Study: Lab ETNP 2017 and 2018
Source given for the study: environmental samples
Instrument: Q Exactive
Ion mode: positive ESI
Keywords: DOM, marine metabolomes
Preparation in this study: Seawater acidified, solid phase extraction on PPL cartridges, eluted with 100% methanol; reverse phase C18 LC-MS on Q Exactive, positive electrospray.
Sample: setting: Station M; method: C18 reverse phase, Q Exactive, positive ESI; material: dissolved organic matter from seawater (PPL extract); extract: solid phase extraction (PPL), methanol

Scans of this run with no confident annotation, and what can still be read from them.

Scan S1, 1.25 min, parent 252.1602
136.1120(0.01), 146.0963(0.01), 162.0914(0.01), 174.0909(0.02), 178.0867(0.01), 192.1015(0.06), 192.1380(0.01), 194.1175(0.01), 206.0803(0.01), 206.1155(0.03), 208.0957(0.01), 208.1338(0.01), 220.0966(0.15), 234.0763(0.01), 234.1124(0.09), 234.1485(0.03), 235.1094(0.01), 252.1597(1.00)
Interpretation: Best ion formula, uncertain: C14H22NO3+.

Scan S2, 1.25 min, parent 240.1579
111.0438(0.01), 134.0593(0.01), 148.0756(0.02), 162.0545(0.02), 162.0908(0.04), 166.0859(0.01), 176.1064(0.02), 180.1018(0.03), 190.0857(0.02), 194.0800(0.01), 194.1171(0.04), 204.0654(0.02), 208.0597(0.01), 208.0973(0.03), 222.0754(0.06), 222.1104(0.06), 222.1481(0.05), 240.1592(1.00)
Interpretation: Ion formula C13H22NO3+; adduct and structure open.
Peak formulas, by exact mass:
  240.1592 precursor
  222.1481 C13H20NO2+ loss of H2O
  194.1171 C11H16NO2+ loss of C2H6O
  180.1018 C10H14NO2+ loss of C3H8O
  176.1064 C11H14NO+ loss of C2H8O2
  166.0859 C9H12NO2+ loss of C4H10O
  162.0908 C10H12NO+ loss of C3H10O2
  111.0438 C6H7O2+

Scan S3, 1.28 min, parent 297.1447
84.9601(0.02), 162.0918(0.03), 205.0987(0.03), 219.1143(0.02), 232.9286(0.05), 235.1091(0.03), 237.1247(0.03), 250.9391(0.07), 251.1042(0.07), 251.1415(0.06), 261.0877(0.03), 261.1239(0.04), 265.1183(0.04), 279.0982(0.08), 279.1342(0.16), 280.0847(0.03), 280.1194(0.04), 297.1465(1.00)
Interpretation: Losses from the precursor: NH3 to 280.1194, H2O to 279.1342, CH4O to 265.1183, 2 H2O to 261.1239. Formula: undetermined. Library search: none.

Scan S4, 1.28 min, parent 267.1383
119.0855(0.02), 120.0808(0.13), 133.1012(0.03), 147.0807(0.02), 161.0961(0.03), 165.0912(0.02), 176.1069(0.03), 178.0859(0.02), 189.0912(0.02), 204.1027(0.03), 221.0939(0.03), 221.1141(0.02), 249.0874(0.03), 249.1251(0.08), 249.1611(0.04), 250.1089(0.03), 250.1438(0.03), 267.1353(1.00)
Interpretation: Losses from the precursor: C6H6 to 189.0912. Low-mass fragments fit 133.1012 C10H13+, 120.0808 C8H10N+, 119.0855 C9H11+. Often a marker: 120.0808 (phenylalanine immonium); isomers are possible. Formula: undetermined. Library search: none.

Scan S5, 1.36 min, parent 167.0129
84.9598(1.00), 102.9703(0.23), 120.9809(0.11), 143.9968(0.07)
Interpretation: Reads as inorganic or metal-containing ion.

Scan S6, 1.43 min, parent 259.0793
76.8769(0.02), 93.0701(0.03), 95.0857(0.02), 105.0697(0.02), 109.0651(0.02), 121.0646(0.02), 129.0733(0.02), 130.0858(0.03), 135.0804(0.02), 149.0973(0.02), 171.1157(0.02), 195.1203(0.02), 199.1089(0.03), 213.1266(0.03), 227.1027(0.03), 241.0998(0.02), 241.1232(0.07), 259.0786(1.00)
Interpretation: Low-mass fragments fit 109.0651 C7H9O+, 105.0697 C8H9+, 95.0857 C7H11+, 93.0701 C7H9+. Formula: undetermined. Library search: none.

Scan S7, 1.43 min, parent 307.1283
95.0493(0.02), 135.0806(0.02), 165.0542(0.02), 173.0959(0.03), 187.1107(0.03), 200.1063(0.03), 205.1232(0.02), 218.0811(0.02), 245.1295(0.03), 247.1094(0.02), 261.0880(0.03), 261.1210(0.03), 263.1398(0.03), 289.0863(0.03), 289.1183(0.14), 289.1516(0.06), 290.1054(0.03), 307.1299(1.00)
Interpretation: Best ion formula, uncertain: C15H19N2O5+.
Peak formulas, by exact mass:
  307.1299 precursor
  289.1183 C15H17N2O4+ loss of H2O
  263.1398 C14H19N2O3+ loss of CO2
  261.0880 C13H13N2O4+ loss of C2H6O
  245.1295 C14H17N2O2+ loss of CH2O3
  218.0811 C12H12NO3+ loss of C3H7NO2
  205.1232 C13H17O2+
  200.1063 C13H14NO+
  173.0959 C12H13O+
  165.0542 C9H9O3+
  135.0806 C9H11O+
  95.0493 C6H7O+
Structure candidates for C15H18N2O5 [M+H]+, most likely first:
  COc1ccc(CCN2C(=O)NC(CCC(=O)O)C2=O)cc1 (0.10)
  CC(C)(C)c1cc(N2C(=O)CCNC2=O)cc(C(=O)O)c1O (0.04)
  not listed (0.86)

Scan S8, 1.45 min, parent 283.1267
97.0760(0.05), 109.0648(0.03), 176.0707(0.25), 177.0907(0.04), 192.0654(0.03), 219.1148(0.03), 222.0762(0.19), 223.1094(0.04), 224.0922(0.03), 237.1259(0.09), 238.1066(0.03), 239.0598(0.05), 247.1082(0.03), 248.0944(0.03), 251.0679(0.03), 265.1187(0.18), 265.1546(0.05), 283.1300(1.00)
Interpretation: Low-mass fragments fit 109.0648 C7H9O+, 97.0760 C5H9N2+. Formula: undetermined. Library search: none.

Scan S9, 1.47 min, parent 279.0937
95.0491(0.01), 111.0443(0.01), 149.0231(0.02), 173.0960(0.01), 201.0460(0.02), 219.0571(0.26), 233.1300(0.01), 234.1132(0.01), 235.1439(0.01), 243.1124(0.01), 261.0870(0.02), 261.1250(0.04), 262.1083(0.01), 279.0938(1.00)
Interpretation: Best ion formula, uncertain: C18H16OP+.

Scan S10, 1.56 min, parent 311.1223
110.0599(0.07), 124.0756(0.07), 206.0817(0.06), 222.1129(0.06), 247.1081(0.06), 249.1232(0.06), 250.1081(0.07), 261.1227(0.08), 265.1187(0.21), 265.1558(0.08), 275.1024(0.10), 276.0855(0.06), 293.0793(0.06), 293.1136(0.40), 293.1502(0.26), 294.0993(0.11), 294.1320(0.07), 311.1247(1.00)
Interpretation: Best ion formula, uncertain: C14H19N2O6+. A better scan would help confirm this.
Peak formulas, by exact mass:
  311.1247 precursor
  293.1136 C14H17N2O5+ loss of H2O
  276.0855 C14H14NO5+ loss of H2O + NH3
  275.1024 C14H15N2O4+ loss of 2 H2O
  265.1187 C13H17N2O4+ loss of CH2O2
  250.1081 C13H16NO4+ loss of CH3NO2
  249.1232 C13H17N2O3+ loss of CH2O3
  247.1081 C13H15N2O3+ loss of CH2O2 + H2O
  222.1129 C12H16NO3+ loss of C2H3NO3
  206.0817 C11H12NO3+
  124.0756 C7H10NO+
  110.0599 C6H8NO+

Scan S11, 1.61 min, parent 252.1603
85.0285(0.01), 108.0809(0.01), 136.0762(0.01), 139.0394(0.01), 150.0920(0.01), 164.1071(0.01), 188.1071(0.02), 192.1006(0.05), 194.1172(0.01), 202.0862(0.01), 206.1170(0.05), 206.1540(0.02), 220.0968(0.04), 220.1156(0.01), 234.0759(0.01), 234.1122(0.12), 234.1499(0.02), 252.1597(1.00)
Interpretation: Best ion formula, uncertain: C14H22NO3+. A better scan would help confirm this.

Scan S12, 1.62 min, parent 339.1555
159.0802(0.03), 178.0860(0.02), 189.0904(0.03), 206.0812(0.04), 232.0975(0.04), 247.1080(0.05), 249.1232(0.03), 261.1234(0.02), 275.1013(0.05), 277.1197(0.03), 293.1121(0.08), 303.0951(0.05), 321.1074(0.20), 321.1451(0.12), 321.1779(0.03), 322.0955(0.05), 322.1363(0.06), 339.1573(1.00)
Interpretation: Losses from the precursor: H2O to 321.1451. Formula: undetermined. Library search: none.

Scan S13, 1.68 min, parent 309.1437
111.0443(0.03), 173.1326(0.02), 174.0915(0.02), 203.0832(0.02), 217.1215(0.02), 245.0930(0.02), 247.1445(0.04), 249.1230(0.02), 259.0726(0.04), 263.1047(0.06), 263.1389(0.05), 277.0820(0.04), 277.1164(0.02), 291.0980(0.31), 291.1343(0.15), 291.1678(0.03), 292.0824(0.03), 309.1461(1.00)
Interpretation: Best ion formula, uncertain: C15H21N2O5+. A better scan would help confirm this.

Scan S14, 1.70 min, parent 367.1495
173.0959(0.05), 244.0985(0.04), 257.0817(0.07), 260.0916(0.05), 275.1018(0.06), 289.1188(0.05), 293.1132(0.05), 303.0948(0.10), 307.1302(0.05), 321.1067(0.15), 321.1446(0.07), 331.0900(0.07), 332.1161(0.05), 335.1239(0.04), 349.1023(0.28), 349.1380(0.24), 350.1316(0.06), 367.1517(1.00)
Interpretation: Losses from the precursor: H2O to 349.1380, CH4O to 335.1239, CH2O2 to 321.1446, C2H6O to 321.1067. Formula: undetermined. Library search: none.

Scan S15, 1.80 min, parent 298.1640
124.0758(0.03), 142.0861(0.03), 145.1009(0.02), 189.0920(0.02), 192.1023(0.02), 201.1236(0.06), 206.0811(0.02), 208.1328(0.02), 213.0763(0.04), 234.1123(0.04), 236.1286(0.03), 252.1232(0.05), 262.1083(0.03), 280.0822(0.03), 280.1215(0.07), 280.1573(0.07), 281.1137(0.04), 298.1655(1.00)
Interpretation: Best ion formula, uncertain: C15H24NO5+. A better scan would help confirm this.
Peak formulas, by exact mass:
  298.1655 precursor
  252.1232 C13H18NO4+ loss of C2H6O
  236.1286 C13H18NO3+ loss of C2H6O2
  234.1123 C13H16NO3+ loss of C2H8O2
  213.0763 C10H13O5+ loss of C5H11N
  208.1328 C12H18NO2+ loss of C3H6O3
  192.1023 C11H14NO2+
  189.0920 C12H13O2+
  145.1009 C11H13+
  142.0861 C7H12NO2+
  124.0758 C7H10NO+

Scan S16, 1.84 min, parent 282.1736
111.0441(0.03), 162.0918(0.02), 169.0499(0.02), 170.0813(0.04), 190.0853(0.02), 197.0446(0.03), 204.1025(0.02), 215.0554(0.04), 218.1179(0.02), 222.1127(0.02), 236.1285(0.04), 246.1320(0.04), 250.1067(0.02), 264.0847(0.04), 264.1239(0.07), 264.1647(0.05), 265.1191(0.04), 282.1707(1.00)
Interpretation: Formula: undetermined. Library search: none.

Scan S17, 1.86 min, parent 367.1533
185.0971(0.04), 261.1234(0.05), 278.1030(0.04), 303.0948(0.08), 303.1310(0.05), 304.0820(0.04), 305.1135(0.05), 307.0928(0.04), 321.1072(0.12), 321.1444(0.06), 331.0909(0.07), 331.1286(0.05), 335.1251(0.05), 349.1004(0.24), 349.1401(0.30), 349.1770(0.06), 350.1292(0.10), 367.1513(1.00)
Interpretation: Formula: undetermined. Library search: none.

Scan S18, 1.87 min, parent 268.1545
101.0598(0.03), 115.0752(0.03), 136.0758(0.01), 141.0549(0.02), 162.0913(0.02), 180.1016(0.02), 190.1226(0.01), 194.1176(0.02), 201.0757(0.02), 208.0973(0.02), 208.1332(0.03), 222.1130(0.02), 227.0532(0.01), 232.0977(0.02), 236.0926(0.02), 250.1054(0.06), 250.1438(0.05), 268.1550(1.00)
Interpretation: Likely formula C14H21NO4 ([M+H]+, ion C14H22NO4+). A better scan would help confirm this.
Peak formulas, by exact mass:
  268.1550 precursor
  250.1438 C14H20NO3+ loss of H2O
  222.1130 C12H16NO3+ loss of C2H6O
  208.1332 C12H18NO2+ loss of C2H4O2
  208.0973 C11H14NO3+ loss of C3H8O
  194.1176 C11H16NO2+ loss of C3H6O2
  190.1226 C12H16NO+ loss of C2H6O3
  180.1016 C10H14NO2+ loss of C4H8O2
  162.0913 C10H12NO+
  141.0549 C7H9O3+
  136.0758 C8H10NO+
  115.0752 C6H11O2+
  101.0598 C5H9O2+
Structure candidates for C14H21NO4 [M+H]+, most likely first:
  3,5-diethoxycarbonyl-1,4-dihydrocollidine, CCOC(=O)C1=C(C)NC(C)=C(C(=O)OCC)C1C (0.25)
  Aspersitin, CCC(C)C(=O)C1=C(N)C(C)(O)C(=O)C(C)=C1OC (0.03)
  not listed (0.72)

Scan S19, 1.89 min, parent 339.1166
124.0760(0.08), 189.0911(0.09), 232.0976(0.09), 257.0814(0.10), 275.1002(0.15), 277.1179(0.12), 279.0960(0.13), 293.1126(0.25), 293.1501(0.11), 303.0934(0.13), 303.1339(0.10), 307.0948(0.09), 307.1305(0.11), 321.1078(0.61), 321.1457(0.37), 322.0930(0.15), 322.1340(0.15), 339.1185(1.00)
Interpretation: Likely formula C15H18N2O7 ([M+H]+, ion C15H19N2O7+).
Peak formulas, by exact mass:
  339.1185 precursor
  322.0930 C15H16NO7+ loss of NH3
  321.1078 C15H17N2O6+ loss of H2O
  293.1126 C14H17N2O5+ loss of CH2O2
  277.1179 C14H17N2O4+ loss of CH2O3
  275.1002 C11H17NO7+•
  232.0976 C13H14NO3+
  189.0911 C12H13O2+
  124.0760 C7H10NO+

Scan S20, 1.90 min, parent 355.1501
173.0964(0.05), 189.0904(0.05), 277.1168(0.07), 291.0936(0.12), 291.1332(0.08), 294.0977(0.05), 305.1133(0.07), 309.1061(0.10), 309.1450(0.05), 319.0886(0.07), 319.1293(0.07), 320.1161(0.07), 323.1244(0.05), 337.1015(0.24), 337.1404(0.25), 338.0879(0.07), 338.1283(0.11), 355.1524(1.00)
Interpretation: Losses from the precursor: H2O to 337.1404, CH4O to 323.1244, 2 H2O to 319.1293, CH2O2 + H2O to 291.1332. Formula: undetermined. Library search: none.

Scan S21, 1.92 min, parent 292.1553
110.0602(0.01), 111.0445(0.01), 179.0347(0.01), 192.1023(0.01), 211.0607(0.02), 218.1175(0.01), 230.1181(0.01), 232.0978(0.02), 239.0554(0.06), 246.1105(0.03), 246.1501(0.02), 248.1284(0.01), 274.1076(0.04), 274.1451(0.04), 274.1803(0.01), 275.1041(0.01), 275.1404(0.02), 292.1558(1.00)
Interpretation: Best ion formula, uncertain: C16H22NO4+.
Peak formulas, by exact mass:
  292.1558 precursor
  274.1451 C16H20NO3+ loss of H2O
  248.1284 C14H18NO3+ loss of C2H4O
  246.1501 C15H20NO2+ loss of CH2O2
  232.0978 C13H14NO3+ loss of C3H8O
  230.1181 C14H16NO2+ loss of C2H6O2
  218.1175 C13H16NO2+ loss of C3H6O2
  192.1023 C11H14NO2+
  179.0347 C9H7O4+
  111.0445 C6H7O2+
  110.0602 C6H8NO+
Structure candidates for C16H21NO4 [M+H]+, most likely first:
  4-cyano-4-(3,4-dimethoxyphenyl)-5-methylhexanoic acid, COc1ccc(C(C#N)(CCC(=O)O)C(C)C)cc1OC (0.35)
  not listed (0.65)

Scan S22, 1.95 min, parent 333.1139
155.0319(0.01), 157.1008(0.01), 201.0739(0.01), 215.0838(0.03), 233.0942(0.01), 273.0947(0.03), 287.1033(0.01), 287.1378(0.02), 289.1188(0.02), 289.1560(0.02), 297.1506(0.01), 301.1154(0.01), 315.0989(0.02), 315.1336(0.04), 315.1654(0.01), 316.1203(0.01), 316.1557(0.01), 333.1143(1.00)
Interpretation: Low-mass fragments fit 157.1008 C12H13+. Formula: undetermined. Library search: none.

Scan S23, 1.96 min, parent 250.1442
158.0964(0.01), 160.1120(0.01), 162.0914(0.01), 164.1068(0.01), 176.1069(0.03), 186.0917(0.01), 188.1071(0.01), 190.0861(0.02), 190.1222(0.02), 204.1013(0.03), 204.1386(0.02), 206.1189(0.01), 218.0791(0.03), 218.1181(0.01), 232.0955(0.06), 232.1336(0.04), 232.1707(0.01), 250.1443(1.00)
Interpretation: Ion formula C14H20NO3+; adduct and structure open.
Peak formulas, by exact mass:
  250.1443 precursor
  232.1336 C14H18NO2+ loss of H2O
  218.1181 C13H16NO2+ loss of CH4O
  204.1386 C13H18NO+ loss of CH2O2
  204.1013 C12H14NO2+ loss of C2H6O
  190.1222 C12H16NO+ loss of C2H4O2
  190.0861 C11H12NO2+ loss of C3H8O
  188.1071 C12H14NO+ loss of C2H6O2
  186.0917 C12H12NO+ loss of C2H8O2
  176.1069 C11H14NO+ loss of C3H6O2
  164.1068 C10H14NO+ loss of C4H6O2
  162.0914 C10H12NO+ loss of C4H8O2
  160.1120 C11H14N+ loss of C3H6O3
  158.0964 C11H12N+ loss of C3H8O3

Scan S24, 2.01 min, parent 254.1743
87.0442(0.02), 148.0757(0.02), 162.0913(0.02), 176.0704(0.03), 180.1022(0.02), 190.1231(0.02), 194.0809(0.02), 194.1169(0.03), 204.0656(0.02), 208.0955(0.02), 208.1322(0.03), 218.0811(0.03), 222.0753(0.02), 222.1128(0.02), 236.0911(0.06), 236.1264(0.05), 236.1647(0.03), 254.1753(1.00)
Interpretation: Best ion formula, uncertain: C14H24NO3+. Another ion of the same compound would help confirm this.

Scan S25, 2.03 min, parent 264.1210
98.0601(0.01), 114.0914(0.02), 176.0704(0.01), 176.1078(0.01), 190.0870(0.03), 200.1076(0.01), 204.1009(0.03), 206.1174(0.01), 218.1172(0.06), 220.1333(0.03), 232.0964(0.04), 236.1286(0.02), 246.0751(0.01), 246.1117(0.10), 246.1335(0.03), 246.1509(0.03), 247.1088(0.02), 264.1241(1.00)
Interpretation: Losses from the precursor: H2O to 246.1117, C2H4O2 to 204.1009. Low-mass fragments fit 114.0914 C6H12NO+, 98.0601 C5H8NO+. Formula: undetermined. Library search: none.
